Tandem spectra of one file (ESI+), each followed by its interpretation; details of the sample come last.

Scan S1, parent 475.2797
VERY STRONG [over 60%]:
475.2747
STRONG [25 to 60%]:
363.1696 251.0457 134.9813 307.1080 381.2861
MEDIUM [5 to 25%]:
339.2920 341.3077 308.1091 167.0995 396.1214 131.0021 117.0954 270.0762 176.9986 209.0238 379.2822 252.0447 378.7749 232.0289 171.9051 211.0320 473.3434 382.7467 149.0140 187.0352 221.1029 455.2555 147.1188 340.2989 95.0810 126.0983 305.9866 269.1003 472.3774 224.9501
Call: Composition C22H45NaO7P+; not identified further. This scan alone may not settle the call. Observed at 684 s.

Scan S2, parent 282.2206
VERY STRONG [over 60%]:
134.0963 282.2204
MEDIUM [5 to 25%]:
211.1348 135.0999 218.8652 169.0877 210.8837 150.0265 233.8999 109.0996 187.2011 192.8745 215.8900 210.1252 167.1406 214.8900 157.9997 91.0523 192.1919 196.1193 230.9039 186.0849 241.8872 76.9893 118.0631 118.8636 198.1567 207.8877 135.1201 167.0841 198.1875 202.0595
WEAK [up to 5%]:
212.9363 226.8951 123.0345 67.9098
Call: Ion C20H28N+, likely [M+H]+ of C20H27N; structure open. Likely class: Benzene and substituted derivatives. Observed at 684 s.
Fragment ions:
- 109.0996 C8H13+
- 134.0963 C9H12N+
- 167.0841 C13H11+
- 282.2204 precursor
Structure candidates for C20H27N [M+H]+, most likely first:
- DBDPA, CC(C)(C)c1ccc(Nc2ccc(C(C)(C)C)cc2)cc1 (0.05)
- Terodiline, CC(CC(c1ccccc1)c1ccccc1)NC(C)(C)C (0.04)
- N-phenyl-4-(2,4,4-trimethylpentan-2-yl)aniline, CC(C)(C)CC(C)(C)c1ccc(Nc2ccccc2)cc1 (0.03)
- not listed (0.88)

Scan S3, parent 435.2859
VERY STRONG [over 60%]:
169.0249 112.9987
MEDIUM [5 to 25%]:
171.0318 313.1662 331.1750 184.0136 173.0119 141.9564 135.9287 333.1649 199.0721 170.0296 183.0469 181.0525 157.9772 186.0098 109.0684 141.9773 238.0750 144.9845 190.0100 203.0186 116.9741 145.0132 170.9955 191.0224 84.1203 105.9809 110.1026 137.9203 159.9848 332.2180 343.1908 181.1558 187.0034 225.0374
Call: Ion formula probably C22H44O6P+. This scan alone may not settle the call. Observed at 686 s.
Fragment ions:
- 112.9987 CH6O4P+
- 116.9741 C3H2O3P+
- 169.0249 C4H10O5P+
- 199.0721 C6H16O5P+

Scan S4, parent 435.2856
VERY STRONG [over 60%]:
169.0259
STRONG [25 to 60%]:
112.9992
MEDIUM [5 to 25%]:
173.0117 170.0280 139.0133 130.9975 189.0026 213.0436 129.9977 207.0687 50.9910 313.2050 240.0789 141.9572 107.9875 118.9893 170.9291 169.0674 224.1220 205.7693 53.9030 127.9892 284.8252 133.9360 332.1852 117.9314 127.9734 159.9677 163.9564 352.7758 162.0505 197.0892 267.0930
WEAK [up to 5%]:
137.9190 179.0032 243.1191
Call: Ion formula probably C22H44O6P+. This scan alone may not settle the call. Observed at 687 s.
Fragment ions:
- 112.9992 CH6O4P+
- 118.9893 C3H4O3P+
- 169.0259 C4H10O5P+

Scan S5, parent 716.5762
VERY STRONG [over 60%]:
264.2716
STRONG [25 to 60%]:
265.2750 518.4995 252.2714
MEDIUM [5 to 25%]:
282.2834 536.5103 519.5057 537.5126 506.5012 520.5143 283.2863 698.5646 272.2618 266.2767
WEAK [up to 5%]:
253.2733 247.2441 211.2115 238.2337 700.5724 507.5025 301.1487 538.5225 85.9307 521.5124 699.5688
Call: Ion formula probably C44H78NO6+. This spectrum alone may not be enough to confirm it. Much of the strong signal is not assigned to this ion. Observed at 760 s.

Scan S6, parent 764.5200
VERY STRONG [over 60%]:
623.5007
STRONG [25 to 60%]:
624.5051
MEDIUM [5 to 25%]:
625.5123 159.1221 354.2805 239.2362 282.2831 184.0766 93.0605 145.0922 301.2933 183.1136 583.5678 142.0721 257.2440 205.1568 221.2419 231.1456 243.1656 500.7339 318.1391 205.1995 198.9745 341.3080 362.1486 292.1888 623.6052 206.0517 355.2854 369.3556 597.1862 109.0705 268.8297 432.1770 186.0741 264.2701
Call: Ion formula probably C43H75NO8P+. Likely class: Glycerophospholipids. Observed at 784 s.
Fragment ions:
- 183.1136 C7H20O3P+
- 184.0766 C12H10NO+
- 186.0741 C8H12NO4+
- 205.1568 C14H21O+
- 239.2362 C16H31O+
- 264.2701 C18H34N+
- 292.1888 C17H26NO3+
- 354.2805 C24H36NO+
- 355.2854 C21H39O4+
- 362.1486 C19H25NO4P+
- 432.1770 C19H31NO8P+
- 623.5007 C41H67O4+

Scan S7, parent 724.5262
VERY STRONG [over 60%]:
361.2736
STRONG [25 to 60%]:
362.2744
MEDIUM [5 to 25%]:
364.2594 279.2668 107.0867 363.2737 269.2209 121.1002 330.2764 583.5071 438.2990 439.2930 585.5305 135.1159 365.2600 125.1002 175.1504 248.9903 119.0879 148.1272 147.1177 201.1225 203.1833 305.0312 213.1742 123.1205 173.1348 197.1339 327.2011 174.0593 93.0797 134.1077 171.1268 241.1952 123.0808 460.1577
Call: Tentatively the lipid PE O-36:5 (C41H74NO7P, [M+H]+). Observed at 794 s.
Fragment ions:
- 121.1002 C9H13+
- 123.0808 C8H11O+
- 135.1159 C10H15+
- 147.1177 C11H15+
- 241.1952 C18H25+
- 279.2668 C19H35O+
- 330.2764 C22H36NO+
- 361.2736 C23H37O3+
- 438.2990 C21H45NO6P+
- 439.2930 C25H44O4P+
- 583.5071 C39H67O3+

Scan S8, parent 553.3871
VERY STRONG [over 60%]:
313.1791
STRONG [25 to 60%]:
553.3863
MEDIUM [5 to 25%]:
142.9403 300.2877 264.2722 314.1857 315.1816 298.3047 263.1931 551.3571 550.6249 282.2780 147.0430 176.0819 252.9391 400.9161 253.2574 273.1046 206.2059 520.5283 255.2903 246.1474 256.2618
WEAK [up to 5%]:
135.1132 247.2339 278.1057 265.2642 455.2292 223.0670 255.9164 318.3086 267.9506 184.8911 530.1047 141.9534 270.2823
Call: [M+Na]+ of C33H54O5; a weak lead is vitamin e succinate, Cc1c(C)c2c(c(C)c1OC(=O)CCC(=O)O)CCC(C)(CCCC(C)CCCC(C)CCCC(C)C)O2 or something close to it. Observed at 802 s.
Fragment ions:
- 147.0430 C9H7O2+
- 553.3863 precursor
Structure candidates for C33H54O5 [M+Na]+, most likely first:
- vitamin e succinate, Cc1c(C)c2c(c(C)c1OC(=O)CCC(=O)O)CCC(C)(CCCC(C)CCCC(C)CCCC(C)C)O2 (0.58)
- not listed (0.42)

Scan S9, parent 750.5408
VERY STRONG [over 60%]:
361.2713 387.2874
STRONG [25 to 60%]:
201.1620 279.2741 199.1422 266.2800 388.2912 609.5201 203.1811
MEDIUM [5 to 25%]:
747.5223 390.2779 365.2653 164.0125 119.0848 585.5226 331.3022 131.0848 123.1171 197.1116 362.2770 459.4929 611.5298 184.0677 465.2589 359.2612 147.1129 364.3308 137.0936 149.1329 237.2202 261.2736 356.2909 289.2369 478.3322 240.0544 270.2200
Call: Ion formula probably C43H77NO7P+. Likely class: Glycerophospholipids. Observed at 802 s.
Fragment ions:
- 119.0848 C9H11+
- 123.1171 C9H15+
- 131.0848 C10H11+
- 149.1329 C11H17+
- 201.1620 C15H21+
- 237.2202 C16H29O+
- 270.2200 C19H28N+
- 289.2369 C16H33O4+
- 361.2713 C23H37O3+
- 365.2653 C22H37O4+
- 387.2874 C25H39O3+
- 459.4929 C33H63+
- 585.5226 C39H69O3+

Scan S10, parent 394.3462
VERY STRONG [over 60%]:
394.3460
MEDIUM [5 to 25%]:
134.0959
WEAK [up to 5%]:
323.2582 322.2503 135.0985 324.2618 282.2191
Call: Tentatively DODPA, CC(C)(C)CC(C)(C)c1ccc(Nc2ccc(C(C)(C)CC(C)(C)C)cc2)cc1 (C28H43N, [M+H]+). Likely class: Benzene and substituted derivatives. Observed at 803 s.
Fragment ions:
- 134.0959 C9H12N+
- 322.2503 C23H32N+ (loss of C5H12)
- 394.3460 precursor
Structure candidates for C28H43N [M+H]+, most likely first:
- DODPA, CC(C)(C)CC(C)(C)c1ccc(Nc2ccc(C(C)(C)CC(C)(C)C)cc2)cc1 (0.57)
- CCCCCC(C)(C)c1ccc(Nc2ccc(C(C)(C)CCCCC)cc2)cc1 (0.12)
- CCC(C)(C)C(C)(C)c1ccc(Nc2ccc(C(C)(C)C(C)(C)CC)cc2)cc1 (0.04)
- not listed (0.27)

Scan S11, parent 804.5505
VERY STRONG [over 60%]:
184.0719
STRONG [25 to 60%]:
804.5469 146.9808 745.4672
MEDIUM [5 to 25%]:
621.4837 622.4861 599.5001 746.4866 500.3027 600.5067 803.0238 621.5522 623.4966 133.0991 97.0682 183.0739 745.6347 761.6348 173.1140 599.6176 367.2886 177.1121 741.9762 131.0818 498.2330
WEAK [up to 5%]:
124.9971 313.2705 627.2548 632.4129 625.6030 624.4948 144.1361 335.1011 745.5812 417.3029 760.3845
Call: Ion C46H79NO8P+, likely [M+H]+ of C46H78NO8P; structure open. Likely class: Glycerophospholipids. Observed at 804 s.
Fragment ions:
- 184.0719 C5H15NO4P+
- 313.2705 C19H37O3+
- 335.1011 C17H20O5P+
- 599.5001 C39H67O4+
- 600.5067 C35H71NO4P+
- 804.5469 precursor

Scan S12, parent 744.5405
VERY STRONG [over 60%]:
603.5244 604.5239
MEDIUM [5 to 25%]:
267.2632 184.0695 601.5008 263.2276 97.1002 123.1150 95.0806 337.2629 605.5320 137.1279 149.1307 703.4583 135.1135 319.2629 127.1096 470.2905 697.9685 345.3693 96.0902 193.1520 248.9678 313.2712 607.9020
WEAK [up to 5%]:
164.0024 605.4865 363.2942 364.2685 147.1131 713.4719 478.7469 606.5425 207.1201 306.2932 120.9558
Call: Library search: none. Formula: undetermined. Precursor loses C2H8NO4P to 603.5244. Small ions: 97.1002 C7H13+. Observed at 815 s.

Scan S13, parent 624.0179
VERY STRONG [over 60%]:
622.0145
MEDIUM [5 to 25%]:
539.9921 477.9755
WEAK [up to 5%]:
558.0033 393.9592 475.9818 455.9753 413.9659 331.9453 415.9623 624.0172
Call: Likely inorganic or metal-containing ion. Observed at 821 s.

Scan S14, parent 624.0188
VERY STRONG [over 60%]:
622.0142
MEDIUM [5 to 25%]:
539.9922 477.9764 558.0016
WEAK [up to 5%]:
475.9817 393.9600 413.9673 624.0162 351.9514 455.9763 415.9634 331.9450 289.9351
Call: Likely inorganic or metal-containing ion. Observed at 822 s.

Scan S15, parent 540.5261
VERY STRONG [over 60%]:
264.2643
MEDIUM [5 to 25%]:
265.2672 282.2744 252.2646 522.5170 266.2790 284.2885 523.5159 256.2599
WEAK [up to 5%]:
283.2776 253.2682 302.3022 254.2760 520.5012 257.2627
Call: Ion formula probably C34H68NO3+. What was isolated is the M+2 isotope of that ion. Observed at 830 s.

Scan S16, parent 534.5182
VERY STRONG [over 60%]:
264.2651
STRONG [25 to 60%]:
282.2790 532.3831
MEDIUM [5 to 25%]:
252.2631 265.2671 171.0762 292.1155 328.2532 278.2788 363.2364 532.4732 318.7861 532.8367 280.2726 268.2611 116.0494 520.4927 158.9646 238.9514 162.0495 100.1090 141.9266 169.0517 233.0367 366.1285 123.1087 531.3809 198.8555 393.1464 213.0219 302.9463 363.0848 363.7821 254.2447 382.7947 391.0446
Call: Composition C35H68NO2+; not identified further. This scan alone may not settle the call. Much of the strong signal is not assigned to this ion. Observed at 835 s.

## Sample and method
Sample origin: Homo sapiens
Mass spectrometer: maXis
Method: aqueous extract, maXis
Material: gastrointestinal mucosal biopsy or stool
Study: Human dataset
MassIVE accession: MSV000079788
